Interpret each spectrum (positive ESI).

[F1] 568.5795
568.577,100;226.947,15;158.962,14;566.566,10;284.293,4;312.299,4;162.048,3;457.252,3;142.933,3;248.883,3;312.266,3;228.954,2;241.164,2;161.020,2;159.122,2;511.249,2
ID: Likely inorganic or metal-containing ion. (p = 0.80). Retention 9.4 min.

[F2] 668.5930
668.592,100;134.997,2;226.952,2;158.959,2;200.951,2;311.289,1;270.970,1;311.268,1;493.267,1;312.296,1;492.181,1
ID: Best ion formula, uncertain: C42H79NNaO3+. Another ion of the same compound would help confirm this. Retention 10.7 min.

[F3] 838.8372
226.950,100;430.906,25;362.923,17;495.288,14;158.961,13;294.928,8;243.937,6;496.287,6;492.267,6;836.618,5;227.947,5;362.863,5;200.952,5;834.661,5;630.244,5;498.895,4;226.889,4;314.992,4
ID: Likely salt cluster ion: C12H8O20F6Na11+. (p = 0.89). Retention 10.9 min.

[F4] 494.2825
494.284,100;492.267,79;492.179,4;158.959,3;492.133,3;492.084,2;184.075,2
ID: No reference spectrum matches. Formula candidates: C21H46NNaO8P+ (70% of fragment height). Retention 12.1 min.

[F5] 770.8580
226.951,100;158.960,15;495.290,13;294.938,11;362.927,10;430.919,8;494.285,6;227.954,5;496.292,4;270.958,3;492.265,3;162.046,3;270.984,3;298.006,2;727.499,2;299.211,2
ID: Likely salt cluster ion: C11H7O18F6Na10+. (p = 0.90). Retention 10.9 min.

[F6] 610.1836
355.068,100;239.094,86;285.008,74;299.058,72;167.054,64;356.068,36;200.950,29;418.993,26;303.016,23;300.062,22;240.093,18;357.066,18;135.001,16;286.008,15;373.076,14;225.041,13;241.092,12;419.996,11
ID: Likely siloxane background ion. This scan alone may not settle the call. (p = 0.93). Retention 9.8 min.

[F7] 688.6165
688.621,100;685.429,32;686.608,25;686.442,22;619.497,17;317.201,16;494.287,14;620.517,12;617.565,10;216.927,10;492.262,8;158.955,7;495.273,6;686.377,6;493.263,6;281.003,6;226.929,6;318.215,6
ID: Likely inorganic or metal-containing ion. This scan alone may not settle the call. (p = 0.78). Retention 10.9 min.

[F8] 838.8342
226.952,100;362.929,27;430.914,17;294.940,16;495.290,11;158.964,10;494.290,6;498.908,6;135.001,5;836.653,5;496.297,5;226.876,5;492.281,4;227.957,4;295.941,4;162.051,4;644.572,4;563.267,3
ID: Likely salt cluster ion: C12H8O20F6Na11+. (p = 0.89). Retention 11.0 min.

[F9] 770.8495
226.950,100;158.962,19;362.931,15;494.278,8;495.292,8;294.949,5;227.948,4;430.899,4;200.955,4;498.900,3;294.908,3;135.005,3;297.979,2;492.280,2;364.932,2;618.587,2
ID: Likely salt cluster ion: C11H7O18F6Na10+. (p = 0.90). Retention 11.0 min.

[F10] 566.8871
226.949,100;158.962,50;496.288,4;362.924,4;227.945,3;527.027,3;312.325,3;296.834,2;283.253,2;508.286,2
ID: Likely inorganic or metal-containing ion. (p = 0.80). Retention 10.4 min.

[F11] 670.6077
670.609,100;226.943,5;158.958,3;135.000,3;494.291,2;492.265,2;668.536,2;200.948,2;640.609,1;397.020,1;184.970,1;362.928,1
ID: Likely inorganic or metal-containing ion. This scan alone may not settle the call. (p = 0.78). Retention 11.4 min.

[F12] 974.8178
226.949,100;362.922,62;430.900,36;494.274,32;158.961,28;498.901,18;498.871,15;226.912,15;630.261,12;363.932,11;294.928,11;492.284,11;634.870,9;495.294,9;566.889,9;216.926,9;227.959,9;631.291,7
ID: Best ion formula, uncertain: C63H108NO6+. This scan alone may not settle the call. Much of the strong signal is not assigned to this ion. Retention 11.2 min.

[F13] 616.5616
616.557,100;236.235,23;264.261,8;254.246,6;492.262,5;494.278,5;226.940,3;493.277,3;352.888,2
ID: Main product ions: 254.246 C16H32NO+, 236.235 C16H30N+. Probably Cer 40:4;O2, C40H73NO3, as [M+H]+. (p = 0.72). Retention 10.6 min.

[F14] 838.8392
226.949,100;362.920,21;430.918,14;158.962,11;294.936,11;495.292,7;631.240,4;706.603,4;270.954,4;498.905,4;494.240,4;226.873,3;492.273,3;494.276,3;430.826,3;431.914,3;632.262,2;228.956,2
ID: Likely salt cluster ion: C12H8O20F6Na11+. (p = 0.89). Retention 11.7 min.

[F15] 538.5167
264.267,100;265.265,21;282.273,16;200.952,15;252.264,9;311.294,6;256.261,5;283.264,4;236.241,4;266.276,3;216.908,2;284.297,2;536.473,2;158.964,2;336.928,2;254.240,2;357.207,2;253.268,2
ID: Tentatively the lipid Cer 34:1;O2 (C34H67NO3, [M+H]+). This scan alone may not settle the call. (p = 0.54). Retention 9.5 min.

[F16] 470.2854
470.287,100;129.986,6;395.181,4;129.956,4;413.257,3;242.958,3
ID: Best ion formula, uncertain: C26H41NNaO5+. Another ion of the same compound would help confirm this. Retention 11.6 min.

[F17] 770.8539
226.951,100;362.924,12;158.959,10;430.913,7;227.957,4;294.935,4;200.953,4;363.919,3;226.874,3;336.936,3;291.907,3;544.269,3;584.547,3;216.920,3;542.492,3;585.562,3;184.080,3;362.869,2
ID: Likely salt cluster ion: C11H7O18F6Na10+. (p = 0.90). Retention 12.2 min.

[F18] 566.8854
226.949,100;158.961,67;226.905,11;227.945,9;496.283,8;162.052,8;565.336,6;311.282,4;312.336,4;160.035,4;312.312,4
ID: Likely salt cluster ion: C8O8F12Na5+. (p = 0.86). Retention 11.5 min.

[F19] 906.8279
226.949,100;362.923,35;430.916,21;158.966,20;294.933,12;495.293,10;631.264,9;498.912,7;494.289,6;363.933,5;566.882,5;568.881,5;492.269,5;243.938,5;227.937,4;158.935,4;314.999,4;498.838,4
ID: Likely salt cluster ion: C13H13O26Na14+. This scan alone may not settle the call. (p = 0.85). Retention 11.1 min.

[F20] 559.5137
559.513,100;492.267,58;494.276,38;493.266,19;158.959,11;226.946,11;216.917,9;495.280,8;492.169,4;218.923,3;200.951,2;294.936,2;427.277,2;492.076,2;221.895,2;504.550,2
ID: Likely inorganic or metal-containing ion. This scan alone may not settle the call. (p = 0.74). Retention 9.8 min.

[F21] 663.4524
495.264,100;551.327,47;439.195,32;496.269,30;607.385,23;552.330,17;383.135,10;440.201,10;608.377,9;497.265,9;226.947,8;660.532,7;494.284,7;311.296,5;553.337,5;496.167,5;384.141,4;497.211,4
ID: Assigned ions: 607.385 C38H56O4P+, 553.337 C34H50O4P+, 551.327 C34H48O4P+, 495.264 C30H40O4P+. Likely Tris(2,4-di-tert-butylphenyl)phosphate, CC(C)(C)c1ccc(OP(=O)(Oc2ccc(C(C)(C)C)cc2C(C)(C)C)Oc2ccc(C(C)(C)C)cc2C(C)(C)C)c(C(C)(C)C)c1 (C42H63O4P, [M+H]+). (p = 0.82). Retention 9.8 min.
Structure candidates for C42H63O4P [M+H]+, most likely first: Tris(2,4-di-tert-butylphenyl)phosphate, CC(C)(C)c1ccc(OP(=O)(Oc2ccc(C(C)(C)C)cc2C(C)(C)C)Oc2ccc(C(C)(C)C)cc2C(C)(C)C)c(C(C)(C)C)c1, p=82%; not listed, p=18%

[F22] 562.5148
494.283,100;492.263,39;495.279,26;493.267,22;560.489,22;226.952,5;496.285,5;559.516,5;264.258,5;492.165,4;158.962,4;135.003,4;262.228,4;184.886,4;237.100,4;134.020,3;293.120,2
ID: Best ion formula, uncertain: C36H68NO3+. This scan alone may not settle the call. Much of the strong signal is not assigned to this ion. Retention 9.6 min.

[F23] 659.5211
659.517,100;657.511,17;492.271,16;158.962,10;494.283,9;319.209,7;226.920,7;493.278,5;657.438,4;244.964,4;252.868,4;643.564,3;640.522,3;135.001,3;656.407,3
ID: The ion is C39H72NaO6+. This scan alone may not settle the call. Retention 9.3 min.

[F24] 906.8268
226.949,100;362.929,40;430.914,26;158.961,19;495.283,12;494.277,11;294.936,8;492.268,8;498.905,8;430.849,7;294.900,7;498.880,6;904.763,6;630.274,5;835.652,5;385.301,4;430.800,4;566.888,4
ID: Likely salt cluster ion: C13H13O26Na14+. (p = 0.90). Retention 11.2 min.

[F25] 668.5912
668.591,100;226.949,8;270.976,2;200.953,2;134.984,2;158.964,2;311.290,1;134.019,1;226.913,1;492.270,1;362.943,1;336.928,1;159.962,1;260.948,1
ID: Likely inorganic or metal-containing ion. (p = 0.80). Retention 10.6 min.

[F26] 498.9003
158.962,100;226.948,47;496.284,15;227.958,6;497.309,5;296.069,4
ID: Likely inorganic or metal-containing ion. This scan alone may not settle the call. (p = 0.78). Retention 10.8 min.

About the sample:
Source given for the study: animalia
Instrument: maXis
Preparation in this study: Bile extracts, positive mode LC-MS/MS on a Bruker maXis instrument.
Method: positive mode LC-MS/MS, maXis
Material: bile
Project: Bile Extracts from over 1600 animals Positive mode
Tags: Bile Acids, Animals, Bile Salts
